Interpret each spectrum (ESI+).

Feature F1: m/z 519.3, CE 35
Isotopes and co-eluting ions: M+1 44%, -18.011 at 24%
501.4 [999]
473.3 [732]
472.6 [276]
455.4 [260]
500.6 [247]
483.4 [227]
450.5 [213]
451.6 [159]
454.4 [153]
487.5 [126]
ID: Ion formula probably C30H47O7+. The call may need more than this one scan. Retention time: 26.6 min.

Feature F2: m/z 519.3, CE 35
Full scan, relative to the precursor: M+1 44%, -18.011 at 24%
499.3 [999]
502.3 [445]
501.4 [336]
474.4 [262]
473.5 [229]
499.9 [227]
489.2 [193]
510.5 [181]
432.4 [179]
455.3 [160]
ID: Ion formula probably C30H47O7+. The call may need more than this one scan. Retention time: 26.6 min.

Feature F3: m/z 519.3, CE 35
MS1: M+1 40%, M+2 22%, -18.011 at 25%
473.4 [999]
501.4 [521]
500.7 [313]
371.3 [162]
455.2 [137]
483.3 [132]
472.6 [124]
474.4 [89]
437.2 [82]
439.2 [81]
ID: Ion formula probably C30H47O7+. The call may need more than this one scan. Retention time: 26.6 min.

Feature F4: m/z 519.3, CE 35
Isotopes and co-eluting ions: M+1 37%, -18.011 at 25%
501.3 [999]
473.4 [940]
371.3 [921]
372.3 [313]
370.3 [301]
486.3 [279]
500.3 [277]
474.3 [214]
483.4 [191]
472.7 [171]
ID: Ion formula probably C30H47O7+. The call may need more than this one scan. Retention time: 26.7 min.

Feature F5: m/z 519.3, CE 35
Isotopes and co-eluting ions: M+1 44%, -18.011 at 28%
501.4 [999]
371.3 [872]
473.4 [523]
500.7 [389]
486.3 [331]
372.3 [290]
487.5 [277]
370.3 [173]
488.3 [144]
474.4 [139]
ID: Ion formula probably C30H47O7+. The call may need more than this one scan. Retention time: 26.7 min.

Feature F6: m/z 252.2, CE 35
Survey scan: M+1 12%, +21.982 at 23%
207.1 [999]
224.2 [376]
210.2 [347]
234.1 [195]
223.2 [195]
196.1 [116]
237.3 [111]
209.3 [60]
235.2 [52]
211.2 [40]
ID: Ion formula probably C12H30NO4+. The call may need more than this one scan. Retention time: 27.6 min.

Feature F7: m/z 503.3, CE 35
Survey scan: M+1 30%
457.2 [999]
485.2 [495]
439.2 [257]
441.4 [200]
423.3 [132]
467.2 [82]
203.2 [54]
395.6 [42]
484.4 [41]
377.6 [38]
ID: Ion formula probably C30H47O6+. The call may need more than this one scan. Retention time: 28.0 min.

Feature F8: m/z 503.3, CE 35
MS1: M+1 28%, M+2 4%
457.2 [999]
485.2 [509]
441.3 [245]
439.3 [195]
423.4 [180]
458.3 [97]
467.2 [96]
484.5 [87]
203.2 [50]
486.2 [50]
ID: Ion formula probably C30H47O6+. The call may need more than this one scan. Retention time: 28.0 min.

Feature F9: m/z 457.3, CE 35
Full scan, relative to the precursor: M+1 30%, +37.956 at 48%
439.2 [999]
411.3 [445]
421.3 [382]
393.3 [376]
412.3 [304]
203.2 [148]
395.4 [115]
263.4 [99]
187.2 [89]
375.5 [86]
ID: Ion formula probably C29H45O4+. The call may need more than this one scan. Retention time: 28.0 min.

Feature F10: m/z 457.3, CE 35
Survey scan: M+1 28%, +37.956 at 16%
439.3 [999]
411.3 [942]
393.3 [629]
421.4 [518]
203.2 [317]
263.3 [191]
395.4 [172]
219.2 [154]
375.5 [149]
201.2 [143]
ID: Ion formula probably C29H45O4+. The call may need more than this one scan. Retention time: 28.1 min.

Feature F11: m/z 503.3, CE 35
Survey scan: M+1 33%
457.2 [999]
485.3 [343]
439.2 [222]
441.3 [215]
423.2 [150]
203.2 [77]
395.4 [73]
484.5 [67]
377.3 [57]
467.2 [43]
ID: Ion formula probably C30H47O6+. The call may need more than this one scan. Retention time: 28.2 min.

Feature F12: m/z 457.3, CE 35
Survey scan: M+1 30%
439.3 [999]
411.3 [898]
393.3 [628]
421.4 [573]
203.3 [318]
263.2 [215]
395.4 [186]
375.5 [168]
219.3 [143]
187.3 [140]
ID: Ion formula probably C29H45O4+. The call may need more than this one scan. Retention time: 28.2 min.

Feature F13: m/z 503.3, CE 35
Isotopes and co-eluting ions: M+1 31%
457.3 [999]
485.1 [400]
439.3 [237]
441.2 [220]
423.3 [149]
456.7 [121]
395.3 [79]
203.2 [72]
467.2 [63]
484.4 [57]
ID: Ion formula probably C30H47O6+. The call may need more than this one scan. Retention time: 28.2 min.

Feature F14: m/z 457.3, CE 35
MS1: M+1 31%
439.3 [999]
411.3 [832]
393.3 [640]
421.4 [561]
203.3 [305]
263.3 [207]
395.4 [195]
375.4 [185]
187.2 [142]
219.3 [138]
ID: Ion formula probably C29H45O4+. The call may need more than this one scan. Retention time: 28.2 min.

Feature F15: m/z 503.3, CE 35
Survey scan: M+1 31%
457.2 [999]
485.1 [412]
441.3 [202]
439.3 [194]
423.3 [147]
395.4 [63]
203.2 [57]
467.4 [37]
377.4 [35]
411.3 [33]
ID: Ion formula probably C30H47O6+. The call may need more than this one scan. Retention time: 28.3 min.

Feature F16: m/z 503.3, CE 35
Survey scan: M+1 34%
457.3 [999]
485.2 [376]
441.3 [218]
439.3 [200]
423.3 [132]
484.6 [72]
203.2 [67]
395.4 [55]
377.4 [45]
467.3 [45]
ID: Ion formula probably C30H47O6+. The call may need more than this one scan. Retention time: 28.3 min.

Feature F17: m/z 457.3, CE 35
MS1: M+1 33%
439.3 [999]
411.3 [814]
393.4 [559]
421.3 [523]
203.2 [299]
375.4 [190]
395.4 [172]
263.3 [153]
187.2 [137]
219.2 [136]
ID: Ion formula probably C29H45O4+. The call may need more than this one scan. Retention time: 28.3 min.

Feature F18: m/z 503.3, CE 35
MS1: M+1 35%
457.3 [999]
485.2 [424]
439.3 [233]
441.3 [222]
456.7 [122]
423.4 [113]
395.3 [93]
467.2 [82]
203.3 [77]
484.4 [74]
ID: Ion formula probably C30H47O6+. The call may need more than this one scan. Retention time: 28.3 min.

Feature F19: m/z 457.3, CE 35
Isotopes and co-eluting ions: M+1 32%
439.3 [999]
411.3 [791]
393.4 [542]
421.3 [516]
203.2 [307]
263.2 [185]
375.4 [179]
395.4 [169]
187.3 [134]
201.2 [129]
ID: Ion formula probably C29H45O4+. The call may need more than this one scan. Retention time: 28.3 min.

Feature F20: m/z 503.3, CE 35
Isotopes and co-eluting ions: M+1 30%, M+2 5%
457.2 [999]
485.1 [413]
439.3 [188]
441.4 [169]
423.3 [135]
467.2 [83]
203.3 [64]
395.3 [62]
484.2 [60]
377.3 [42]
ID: Ion formula probably C30H47O6+. The call may need more than this one scan. Retention time: 28.4 min.

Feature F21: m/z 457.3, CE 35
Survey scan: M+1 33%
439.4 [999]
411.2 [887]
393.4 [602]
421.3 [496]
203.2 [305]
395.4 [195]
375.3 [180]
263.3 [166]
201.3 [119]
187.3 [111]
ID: Ion formula probably C29H45O4+. The call may need more than this one scan. Retention time: 28.4 min.

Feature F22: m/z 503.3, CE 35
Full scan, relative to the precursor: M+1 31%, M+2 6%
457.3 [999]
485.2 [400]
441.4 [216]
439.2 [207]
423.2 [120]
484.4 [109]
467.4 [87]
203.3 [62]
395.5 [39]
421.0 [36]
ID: Ion formula probably C30H47O6+. The call may need more than this one scan. Retention time: 28.4 min.

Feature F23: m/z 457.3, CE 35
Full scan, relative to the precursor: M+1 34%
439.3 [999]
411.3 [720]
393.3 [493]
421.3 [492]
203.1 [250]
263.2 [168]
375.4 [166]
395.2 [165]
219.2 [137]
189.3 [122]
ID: Ion formula probably C29H45O4+. The call may need more than this one scan. Retention time: 28.4 min.

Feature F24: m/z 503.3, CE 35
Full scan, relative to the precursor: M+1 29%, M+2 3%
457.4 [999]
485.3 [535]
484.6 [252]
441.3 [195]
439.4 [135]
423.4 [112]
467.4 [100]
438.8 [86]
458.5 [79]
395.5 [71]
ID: Ion formula probably C30H47O6+. The call may need more than this one scan. Retention time: 28.4 min.

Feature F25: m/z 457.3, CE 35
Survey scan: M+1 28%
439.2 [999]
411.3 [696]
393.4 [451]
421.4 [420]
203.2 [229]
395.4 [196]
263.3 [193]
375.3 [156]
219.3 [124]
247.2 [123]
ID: Ion formula probably C29H45O4+. The call may need more than this one scan. Retention time: 28.5 min.

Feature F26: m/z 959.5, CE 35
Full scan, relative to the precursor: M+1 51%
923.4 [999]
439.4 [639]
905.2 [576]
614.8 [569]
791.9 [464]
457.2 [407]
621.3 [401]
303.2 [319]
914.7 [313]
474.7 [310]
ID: Ion formula probably C48H79O19+. The call may need more than this one scan. Retention time: 28.5 min.

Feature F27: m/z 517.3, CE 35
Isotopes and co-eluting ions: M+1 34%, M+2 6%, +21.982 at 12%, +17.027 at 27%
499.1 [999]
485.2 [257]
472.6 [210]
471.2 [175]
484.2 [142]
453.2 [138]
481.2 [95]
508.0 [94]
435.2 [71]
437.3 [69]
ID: Ion formula probably C30H45O7+. The call may need more than this one scan. Retention time: 29.5 min.

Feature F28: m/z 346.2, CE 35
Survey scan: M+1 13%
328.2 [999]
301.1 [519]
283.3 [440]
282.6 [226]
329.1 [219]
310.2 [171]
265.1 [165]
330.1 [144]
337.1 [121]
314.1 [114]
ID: Ion formula probably C17H32NO6+. The call may need more than this one scan. Retention time: 29.9 min.

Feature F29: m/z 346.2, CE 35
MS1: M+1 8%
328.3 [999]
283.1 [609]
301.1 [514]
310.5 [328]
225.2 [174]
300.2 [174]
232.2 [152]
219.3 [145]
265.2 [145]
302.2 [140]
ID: Ion formula probably C17H32NO6+. The call may need more than this one scan. Retention time: 30.0 min.

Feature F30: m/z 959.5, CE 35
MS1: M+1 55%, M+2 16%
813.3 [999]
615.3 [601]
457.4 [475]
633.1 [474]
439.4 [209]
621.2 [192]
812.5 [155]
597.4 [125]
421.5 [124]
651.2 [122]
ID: Ion formula probably C48H79O19+. The call may need more than this one scan. Retention time: 30.2 min.

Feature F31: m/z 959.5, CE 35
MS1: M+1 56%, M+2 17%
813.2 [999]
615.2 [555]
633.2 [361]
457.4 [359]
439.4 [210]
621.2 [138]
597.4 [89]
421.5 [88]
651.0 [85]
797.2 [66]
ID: Ion formula probably C48H79O19+. The call may need more than this one scan. Retention time: 30.3 min.

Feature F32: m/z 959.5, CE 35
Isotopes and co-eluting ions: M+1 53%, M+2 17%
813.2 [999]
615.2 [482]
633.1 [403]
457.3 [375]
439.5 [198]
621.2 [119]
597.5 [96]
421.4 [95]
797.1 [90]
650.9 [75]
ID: Ion formula probably C48H79O19+. The call may need more than this one scan. Retention time: 30.3 min.

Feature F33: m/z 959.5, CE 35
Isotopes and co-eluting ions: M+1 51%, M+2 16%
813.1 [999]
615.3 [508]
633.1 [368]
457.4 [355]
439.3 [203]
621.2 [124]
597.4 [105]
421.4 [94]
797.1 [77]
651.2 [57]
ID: Ion formula probably C48H79O19+. The call may need more than this one scan. Retention time: 30.4 min.

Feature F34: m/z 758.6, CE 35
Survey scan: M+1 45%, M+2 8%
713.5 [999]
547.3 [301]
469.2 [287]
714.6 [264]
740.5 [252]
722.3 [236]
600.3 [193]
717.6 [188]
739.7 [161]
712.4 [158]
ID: Ion formula probably C42H81NO8P+. The call may need more than this one scan. Retention time: 30.9 min.

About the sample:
Listed for the study as a whole: Medicago truncatula, blank sample
MS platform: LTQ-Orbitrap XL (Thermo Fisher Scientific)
Sample: cultivar: Jemalong A17; tissue: shoot; treatment: 13C-labeled; organism: Medicago truncatula
Study: Medicago truncatula shoot metabolite analysis using stable isotopes
